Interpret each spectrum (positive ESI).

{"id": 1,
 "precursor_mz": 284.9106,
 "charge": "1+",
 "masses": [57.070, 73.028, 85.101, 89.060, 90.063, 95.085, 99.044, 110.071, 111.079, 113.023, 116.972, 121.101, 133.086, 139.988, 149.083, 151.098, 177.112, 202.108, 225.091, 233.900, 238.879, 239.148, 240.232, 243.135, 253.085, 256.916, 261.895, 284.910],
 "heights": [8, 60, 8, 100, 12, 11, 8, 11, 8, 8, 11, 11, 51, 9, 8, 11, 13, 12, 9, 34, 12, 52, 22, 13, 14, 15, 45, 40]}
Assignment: Reads as inorganic or metal-containing ion. A better scan would help confirm this. Retention time: 10.9 min.

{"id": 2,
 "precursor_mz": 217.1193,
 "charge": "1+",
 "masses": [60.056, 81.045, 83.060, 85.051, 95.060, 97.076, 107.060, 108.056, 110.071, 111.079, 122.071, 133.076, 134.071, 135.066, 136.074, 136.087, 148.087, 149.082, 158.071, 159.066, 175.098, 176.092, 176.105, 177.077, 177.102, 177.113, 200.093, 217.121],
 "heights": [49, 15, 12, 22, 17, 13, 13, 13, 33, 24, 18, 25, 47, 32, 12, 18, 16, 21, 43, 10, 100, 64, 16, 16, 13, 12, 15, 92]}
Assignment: Ion formula probably C10H13N6+. Retention time: 10.8 min.
Peak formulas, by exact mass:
- m/z 217.121 C10H13N6+ (precursor)
- m/z 200.093 C10H10N5+ (NH3 lost)
- m/z 176.105 C9H12N4+•
- m/z 176.092 C8H10N5+ (C2H3N lost)
- m/z 175.098 C9H11N4+ (CH2N2 lost)
- m/z 159.066 C8H7N4+ (C2H6N2 lost)
- m/z 158.071 C9H8N3+ (CH5N3 lost)
- m/z 149.082 C7H9N4+ (C3H4N2 lost)
- m/z 148.087 C8H10N3+ (C2H3N3 lost)
- m/z 136.087 C7H10N3+ (C3H3N3 lost)
- m/z 135.066 C6H7N4+ (C4H6N2 lost)
- m/z 134.071 C7H8N3+ (C3H5N3 lost)
- m/z 122.071 C6H8N3+ (C4H5N3 lost)
- m/z 110.071 C5H8N3+
- m/z 108.056 C5H6N3+
- m/z 107.060 C6H7N2+
- m/z 97.076 C5H9N2+
- m/z 95.060 C5H7N2+
- m/z 83.060 C4H7N2+
- m/z 81.045 C4H5N2+

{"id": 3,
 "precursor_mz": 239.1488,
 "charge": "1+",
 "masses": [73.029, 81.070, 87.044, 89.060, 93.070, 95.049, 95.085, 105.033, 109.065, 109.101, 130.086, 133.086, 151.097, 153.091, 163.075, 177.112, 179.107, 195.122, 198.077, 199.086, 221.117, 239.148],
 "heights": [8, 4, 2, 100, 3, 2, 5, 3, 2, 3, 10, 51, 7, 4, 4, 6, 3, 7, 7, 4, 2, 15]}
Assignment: [M+H]+ of C10H22O6; probably pentaethylene glycol, OCCOCCOCCOCCOCCO or a near isomer. Retention time: 10.8 min.
Peak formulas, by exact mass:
- m/z 239.148 C10H23O6+ (precursor)
- m/z 195.122 C8H19O5+ (C2H4O lost)
- m/z 151.097 C6H15O4+ (C4H8O2 lost)
- m/z 95.085 C7H11+
- m/z 89.060 C4H9O2+
- m/z 73.029 C3H5O2+
Candidates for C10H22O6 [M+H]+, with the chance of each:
- 0.43 pentaethylene glycol, OCCOCCOCCOCCOCCO
- 0.57 something else

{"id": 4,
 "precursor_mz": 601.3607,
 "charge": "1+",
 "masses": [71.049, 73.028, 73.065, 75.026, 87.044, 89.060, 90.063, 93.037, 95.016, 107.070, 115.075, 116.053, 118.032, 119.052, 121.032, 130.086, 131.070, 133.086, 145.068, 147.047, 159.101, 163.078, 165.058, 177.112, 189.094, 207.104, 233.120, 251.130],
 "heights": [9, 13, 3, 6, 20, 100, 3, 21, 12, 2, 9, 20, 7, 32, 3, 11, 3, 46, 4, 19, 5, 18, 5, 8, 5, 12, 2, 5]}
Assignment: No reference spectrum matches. No formula scored well. Low-mass fragments fit 159.101 C8H15O3+, 130.086 C6H12NO2+, 115.075 C6H11O2+, 89.060 C4H9O2+, 87.044 C4H7O2+, 73.028 C3H5O2+, 71.049 C4H7O+. Commonly read as 89.060 (polyethylene glycol unit), though other structures fit. Retention time: 10.5 min.

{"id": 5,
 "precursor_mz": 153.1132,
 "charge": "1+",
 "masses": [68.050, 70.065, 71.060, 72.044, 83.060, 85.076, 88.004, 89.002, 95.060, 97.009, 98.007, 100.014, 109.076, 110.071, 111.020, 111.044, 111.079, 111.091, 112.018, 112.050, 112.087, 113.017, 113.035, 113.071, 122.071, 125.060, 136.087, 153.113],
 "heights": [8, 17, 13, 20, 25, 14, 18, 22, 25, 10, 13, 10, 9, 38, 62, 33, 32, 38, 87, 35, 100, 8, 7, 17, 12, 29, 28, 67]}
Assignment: The ion is C7H13N4+. Retention time: 10.6 min.

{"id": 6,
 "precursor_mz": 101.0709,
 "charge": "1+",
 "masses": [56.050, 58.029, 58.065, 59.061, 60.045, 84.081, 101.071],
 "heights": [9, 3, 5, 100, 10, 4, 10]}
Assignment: Likely formula C4H8N2O ([M+H]+, ion C4H9N2O+). Retention time: 10.8 min.
Peak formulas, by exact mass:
- m/z 101.071 C4H9N2O+ (precursor)
- m/z 60.045 C2H6NO+ (C2H3N lost)
- m/z 59.061 C2H7N2+ (C2H2O lost)
- m/z 58.065 C3H8N+ (HNCO lost)
- m/z 56.050 C3H6N+ (CH3NO lost)

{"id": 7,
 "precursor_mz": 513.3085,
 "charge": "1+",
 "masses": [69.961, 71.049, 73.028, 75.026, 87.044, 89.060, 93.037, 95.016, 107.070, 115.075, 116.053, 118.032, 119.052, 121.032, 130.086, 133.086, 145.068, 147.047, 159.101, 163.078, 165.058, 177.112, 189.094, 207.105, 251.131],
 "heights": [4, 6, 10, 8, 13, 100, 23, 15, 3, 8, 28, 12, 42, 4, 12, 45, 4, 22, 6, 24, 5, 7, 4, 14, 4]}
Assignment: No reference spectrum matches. No formula scored well. Low-mass fragments fit 159.101 C8H15O3+, 130.086 C6H12NO2+, 115.075 C6H11O2+, 89.060 C4H9O2+, 87.044 C4H7O2+, 73.028 C3H5O2+, 71.049 C4H7O+. Commonly read as 89.060 (polyethylene glycol unit), though other structures fit. Retention time: 11.0 min.

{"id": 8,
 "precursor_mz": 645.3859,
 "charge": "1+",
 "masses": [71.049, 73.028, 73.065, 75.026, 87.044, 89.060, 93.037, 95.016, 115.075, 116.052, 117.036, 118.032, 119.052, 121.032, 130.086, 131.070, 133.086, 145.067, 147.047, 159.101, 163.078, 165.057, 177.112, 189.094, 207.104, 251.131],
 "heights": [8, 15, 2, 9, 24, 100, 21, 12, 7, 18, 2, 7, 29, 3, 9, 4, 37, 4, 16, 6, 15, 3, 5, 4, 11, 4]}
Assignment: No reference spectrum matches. No formula scored well. Low-mass fragments fit 159.101 C8H15O3+, 130.086 C6H12NO2+, 115.075 C6H11O2+, 89.060 C4H9O2+, 87.044 C4H7O2+, 73.028 C3H5O2+, 71.049 C4H7O+. Commonly read as 89.060 (polyethylene glycol unit), though other structures fit. Retention time: 10.5 min.

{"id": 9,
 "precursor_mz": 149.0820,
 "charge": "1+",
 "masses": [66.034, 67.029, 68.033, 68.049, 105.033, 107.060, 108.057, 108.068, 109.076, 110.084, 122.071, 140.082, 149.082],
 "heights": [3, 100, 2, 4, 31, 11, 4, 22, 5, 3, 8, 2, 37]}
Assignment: Likely formula C7H8N4 ([M+H]+, ion C7H9N4+). Retention time: 10.6 min.
Peak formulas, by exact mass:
- m/z 149.082 C7H9N4+ (precursor)
- m/z 122.071 C6H8N3+ (HCN lost)
- m/z 109.076 C6H9N2+ (CN2 lost)
- m/z 108.068 C6H8N2+•
- m/z 107.060 C6H7N2+ (CH2N2 lost)
- m/z 67.029 C3H3N2+ (C4H6N2 lost)
Candidates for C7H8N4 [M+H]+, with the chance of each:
- 0.18 (4,6-Dimethylpyrimidin-2-yl)cyanamide, Cc1cc(C)nc(NC#N)n1
- 0.10 (2,6-dimethylpyrimidin-4-yl)cyanamide, Cc1cc(NC#N)nc(C)n1
- 0.06 5,7-dimethyl-[1,2,4]triazolo[1,5-a]pyrimidine, Cc1cc(C)n2ncnc2n1
- 0.66 something else

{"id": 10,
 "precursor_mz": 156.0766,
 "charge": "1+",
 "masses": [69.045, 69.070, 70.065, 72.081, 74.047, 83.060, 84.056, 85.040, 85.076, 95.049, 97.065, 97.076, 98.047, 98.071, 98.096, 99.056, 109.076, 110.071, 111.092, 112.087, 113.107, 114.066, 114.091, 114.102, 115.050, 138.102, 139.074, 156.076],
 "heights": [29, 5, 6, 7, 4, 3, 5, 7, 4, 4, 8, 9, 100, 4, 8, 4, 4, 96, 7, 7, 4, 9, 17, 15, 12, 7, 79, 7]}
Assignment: Likely histidine, NC(Cc1c[nH]cn1)C(=O)O (C6H9N3O2, [M+H]+). Retention time: 10.7 min.
Peak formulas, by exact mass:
- m/z 156.076 C6H10N3O2+ (precursor)
- m/z 139.074 C6H9N3O+•
- m/z 115.050 C4H7N2O2+ (C2H3N lost)
- m/z 114.066 C4H8N3O+ (C2H2O lost)
- m/z 112.087 C5H10N3+ (CO2 lost)
- m/z 110.071 C5H8N3+ histidine immonium
- m/z 97.076 C5H9N2+ (CHNO2 lost)
- m/z 85.076 C4H9N2+ (C2HNO2 lost)
- m/z 85.040 C3H5N2O+ (C3H5NO lost)
- m/z 84.056 C3H6N3+ (C3H4O2 lost)
- m/z 72.081 C4H10N+ (C2N2O2 lost)
- m/z 70.065 C4H8N+ (C2H2N2O2 lost)
- m/z 69.070 C5H9+ (CHN3O2 lost)
- m/z 69.045 C3H5N2+ (C3H5NO2 lost)
Candidates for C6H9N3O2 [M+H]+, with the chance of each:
- 0.76 histidine, NC(Cc1c[nH]cn1)C(=O)O
- 0.24 something else

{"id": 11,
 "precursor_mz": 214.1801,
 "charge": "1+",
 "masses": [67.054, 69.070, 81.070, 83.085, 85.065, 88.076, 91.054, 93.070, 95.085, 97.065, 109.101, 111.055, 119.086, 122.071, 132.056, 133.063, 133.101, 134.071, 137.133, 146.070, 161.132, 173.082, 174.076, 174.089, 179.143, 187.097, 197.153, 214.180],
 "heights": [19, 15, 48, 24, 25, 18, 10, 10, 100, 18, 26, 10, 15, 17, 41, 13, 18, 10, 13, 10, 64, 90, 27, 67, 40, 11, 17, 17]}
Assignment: Likely formula C12H20O2 ([M+NH4]+, ion C12H24NO2+). Retention time: 10.9 min.
Peak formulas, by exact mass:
- m/z 214.180 C12H24NO2+ (precursor)
- m/z 197.153 C12H21O2+ (NH3 lost)
- m/z 179.143 C12H19O+ (H2O + NH3 lost)
- m/z 161.132 C12H17+ (2 H2O + NH3 lost)
- m/z 137.133 C10H17+ (C2H7NO2 lost)
- m/z 119.086 C9H11+ (C3H13NO2 lost)
- m/z 109.101 C8H13+
- m/z 97.065 C6H9O+
- m/z 95.085 C7H11+
- m/z 93.070 C7H9+
- m/z 91.054 C7H7+
- m/z 85.065 C5H9O+
- m/z 83.085 C6H11+
- m/z 81.070 C6H9+
- m/z 69.070 C5H9+
- m/z 67.054 C5H7+

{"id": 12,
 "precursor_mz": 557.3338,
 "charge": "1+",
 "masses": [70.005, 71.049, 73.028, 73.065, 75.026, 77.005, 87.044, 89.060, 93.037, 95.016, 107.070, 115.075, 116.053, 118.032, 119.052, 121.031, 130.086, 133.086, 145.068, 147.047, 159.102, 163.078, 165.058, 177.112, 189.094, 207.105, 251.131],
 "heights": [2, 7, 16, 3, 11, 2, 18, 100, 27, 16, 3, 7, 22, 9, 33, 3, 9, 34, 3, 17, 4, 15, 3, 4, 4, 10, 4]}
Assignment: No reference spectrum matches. No formula scored well. Low-mass fragments fit 130.086 C6H12NO2+, 115.075 C6H11O2+, 89.060 C4H9O2+, 87.044 C4H7O2+, 73.028 C3H5O2+, 71.049 C4H7O+. Commonly read as 89.060 (polyethylene glycol unit), though other structures fit. Retention time: 10.5 min.

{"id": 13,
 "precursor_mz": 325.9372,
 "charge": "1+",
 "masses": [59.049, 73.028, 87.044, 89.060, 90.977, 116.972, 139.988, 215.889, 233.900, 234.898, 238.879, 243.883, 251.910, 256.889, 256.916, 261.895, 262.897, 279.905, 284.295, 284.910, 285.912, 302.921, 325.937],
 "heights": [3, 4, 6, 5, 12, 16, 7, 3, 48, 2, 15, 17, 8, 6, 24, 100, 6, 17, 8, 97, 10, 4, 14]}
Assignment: Reads as inorganic or metal-containing ion. Retention time: 10.8 min.

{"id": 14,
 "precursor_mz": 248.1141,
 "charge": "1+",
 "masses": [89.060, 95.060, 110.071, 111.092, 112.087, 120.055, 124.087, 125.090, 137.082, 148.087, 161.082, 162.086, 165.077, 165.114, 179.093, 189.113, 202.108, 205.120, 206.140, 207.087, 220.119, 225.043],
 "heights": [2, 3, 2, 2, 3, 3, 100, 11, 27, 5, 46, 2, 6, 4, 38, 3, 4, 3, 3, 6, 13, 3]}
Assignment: Ion formula probably C11H14N5O2+. Retention time: 10.8 min.
Peak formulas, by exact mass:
- m/z 220.119 C10H14N5O+ (CO lost)
- m/z 207.087 C9H11N4O2+ (C2H3N lost)
- m/z 202.108 C10H12N5+ (CH2O2 lost)
- m/z 179.093 C8H11N4O+ (C3H3NO lost)
- m/z 165.114 C8H13N4+ (C3HNO2 lost)
- m/z 165.077 C7H9N4O+ (C4H5NO lost)
- m/z 161.082 C8H9N4+ (C3H5NO2 lost)
- m/z 148.087 C8H10N3+
- m/z 137.082 C6H9N4+
- m/z 124.087 C6H10N3+

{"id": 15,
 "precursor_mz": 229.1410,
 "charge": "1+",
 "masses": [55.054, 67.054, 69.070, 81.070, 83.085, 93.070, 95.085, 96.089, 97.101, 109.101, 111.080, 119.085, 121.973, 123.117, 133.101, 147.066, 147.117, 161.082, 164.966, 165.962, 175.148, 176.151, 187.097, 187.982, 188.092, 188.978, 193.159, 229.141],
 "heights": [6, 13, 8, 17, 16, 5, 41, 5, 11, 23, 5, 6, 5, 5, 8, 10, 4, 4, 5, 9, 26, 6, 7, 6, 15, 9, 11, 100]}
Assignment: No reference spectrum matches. No formula scored well. Retention time: 10.9 min.

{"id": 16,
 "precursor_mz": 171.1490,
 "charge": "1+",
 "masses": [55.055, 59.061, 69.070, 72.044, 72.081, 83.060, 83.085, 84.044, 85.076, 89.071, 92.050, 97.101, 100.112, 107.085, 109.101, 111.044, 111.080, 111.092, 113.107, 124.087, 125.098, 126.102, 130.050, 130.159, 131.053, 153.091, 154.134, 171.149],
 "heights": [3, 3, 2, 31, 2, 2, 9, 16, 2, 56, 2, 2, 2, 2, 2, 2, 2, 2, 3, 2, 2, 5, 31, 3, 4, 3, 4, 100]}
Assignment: Likely formula C9H18N2O ([M+H]+, ion C9H19N2O+). Retention time: 10.7 min.
Peak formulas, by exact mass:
- m/z 171.149 C9H19N2O+ (precursor)
- m/z 113.107 C6H13N2+ (C3H6O lost)
- m/z 89.071 C3H9N2O+ (C6H10 lost)
- m/z 84.044 C4H6NO+ (C5H13N lost)
- m/z 83.085 C6H11+ (C3H8N2O lost)
- m/z 72.044 C3H6NO+ (C6H13N lost)
- m/z 59.061 C2H7N2+
- m/z 55.055 C4H7+
Candidates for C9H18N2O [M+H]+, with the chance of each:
- 0.24 3-Cyclohexyl-1,1-dimethylurea, CN(C)C(=O)NC1CCCCC1
- 0.76 something else

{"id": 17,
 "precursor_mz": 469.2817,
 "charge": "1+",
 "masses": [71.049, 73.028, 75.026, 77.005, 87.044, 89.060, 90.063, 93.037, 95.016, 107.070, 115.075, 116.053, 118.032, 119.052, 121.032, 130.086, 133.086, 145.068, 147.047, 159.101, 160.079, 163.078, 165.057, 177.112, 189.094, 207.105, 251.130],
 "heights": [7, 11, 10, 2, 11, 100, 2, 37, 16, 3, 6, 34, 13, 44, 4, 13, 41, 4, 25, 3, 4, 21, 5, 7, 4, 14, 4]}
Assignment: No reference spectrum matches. No formula scored well. Low-mass fragments fit 130.086 C6H12NO2+, 115.075 C6H11O2+, 89.060 C4H9O2+, 87.044 C4H7O2+, 73.028 C3H5O2+, 71.049 C4H7O+. Commonly read as 89.060 (polyethylene glycol unit), though other structures fit. Retention time: 11.1 min.

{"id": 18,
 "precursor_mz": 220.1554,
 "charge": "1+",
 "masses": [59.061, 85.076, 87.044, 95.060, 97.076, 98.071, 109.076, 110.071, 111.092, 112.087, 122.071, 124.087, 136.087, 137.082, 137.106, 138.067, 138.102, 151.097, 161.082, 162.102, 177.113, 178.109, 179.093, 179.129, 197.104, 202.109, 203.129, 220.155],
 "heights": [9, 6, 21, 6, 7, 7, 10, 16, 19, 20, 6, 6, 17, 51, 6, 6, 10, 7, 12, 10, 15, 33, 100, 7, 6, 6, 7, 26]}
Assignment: Ion formula probably C11H18N5+. Retention time: 10.9 min.
Peak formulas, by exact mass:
- m/z 220.155 C11H18N5+ (precursor)
- m/z 203.129 C11H15N4+ (NH3 lost)
- m/z 179.129 C9H15N4+ (C2H3N lost)
- m/z 178.109 C8H12N5+ (C3H6 lost)
- m/z 162.102 C9H12N3+ (C2H6N2 lost)
- m/z 161.082 C8H9N4+ (C3H9N lost)
- m/z 151.097 C7H11N4+ (C4H7N lost)
- m/z 138.102 C7H12N3+ (C4H6N2 lost)
- m/z 137.082 C6H9N4+ (C5H9N lost)
- m/z 136.087 C7H10N3+ (C4H8N2 lost)
- m/z 124.087 C6H10N3+ (C5H8N2 lost)
- m/z 122.071 C6H8N3+ (C5H10N2 lost)
- m/z 112.087 C5H10N3+
- m/z 111.092 C6H11N2+
- m/z 110.071 C5H8N3+
- m/z 109.076 C6H9N2+
- m/z 98.071 C4H8N3+
- m/z 97.076 C5H9N2+
- m/z 95.060 C5H7N2+
- m/z 85.076 C4H9N2+
- m/z 59.061 C2H7N2+

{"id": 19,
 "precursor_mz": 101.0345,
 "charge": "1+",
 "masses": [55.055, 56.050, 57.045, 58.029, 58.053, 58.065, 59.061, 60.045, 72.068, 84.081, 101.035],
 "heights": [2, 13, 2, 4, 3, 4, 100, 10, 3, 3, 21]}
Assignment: Likely formula C3H4N2O2 ([M+H]+, ion C3H5N2O2+). Much of the strong signal is not assigned to this ion. Retention time: 11.0 min.

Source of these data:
Source given for the study: built environment
Instrument: Q Exactive
This injection: setting: research building; material: metal surface swab; extract: 50% ethanol; method: C18 positive ESI Q Exactive Plus; surface location: building_door_handle
Dataset: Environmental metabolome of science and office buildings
Keywords: built environment
Accession: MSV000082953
